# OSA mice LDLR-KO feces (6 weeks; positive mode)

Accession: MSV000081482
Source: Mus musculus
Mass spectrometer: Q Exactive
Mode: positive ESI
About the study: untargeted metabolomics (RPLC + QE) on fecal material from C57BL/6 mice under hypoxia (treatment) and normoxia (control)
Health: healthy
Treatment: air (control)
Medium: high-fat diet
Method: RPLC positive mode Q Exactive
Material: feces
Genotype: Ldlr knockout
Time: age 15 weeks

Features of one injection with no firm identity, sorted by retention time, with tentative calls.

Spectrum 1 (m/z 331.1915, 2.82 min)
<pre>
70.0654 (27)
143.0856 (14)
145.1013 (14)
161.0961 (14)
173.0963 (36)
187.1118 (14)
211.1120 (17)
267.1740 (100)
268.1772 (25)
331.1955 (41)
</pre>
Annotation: Small ions: 145.1013 C11H13+, 143.0856 C11H11+, 70.0654 C4H8N+. Often a marker: 70.0654 (proline immonium); isomers are possible. No confident formula. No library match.

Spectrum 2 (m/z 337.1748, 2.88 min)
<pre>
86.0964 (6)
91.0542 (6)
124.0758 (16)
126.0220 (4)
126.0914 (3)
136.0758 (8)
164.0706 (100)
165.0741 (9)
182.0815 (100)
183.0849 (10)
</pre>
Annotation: Ion formula probably C17H25N2O5+. This ion alone may not settle the call. Confidence 0.70.
Peaks: 182.0815 C9H12NO3+ | 164.0706 C9H10NO2+ | 136.0758 C8H10NO+ | 124.0758 C7H10NO+ | 91.0542 C7H7+ | 86.0964 C5H12N+

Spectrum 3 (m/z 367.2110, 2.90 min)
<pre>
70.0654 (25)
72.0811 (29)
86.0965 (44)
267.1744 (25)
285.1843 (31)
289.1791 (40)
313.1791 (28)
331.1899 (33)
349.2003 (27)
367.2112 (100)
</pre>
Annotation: Precursor loses H2O to 349.2003, 2 H2O to 331.1899, 3 H2O to 313.1791. Small ions: 86.0965 C5H12N+, 72.0811 C4H10N+, 70.0654 C4H8N+. Often a marker: 86.0965 (leucine or isoleucine immonium), 70.0654 (proline immonium); isomers are possible. No confident formula. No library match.
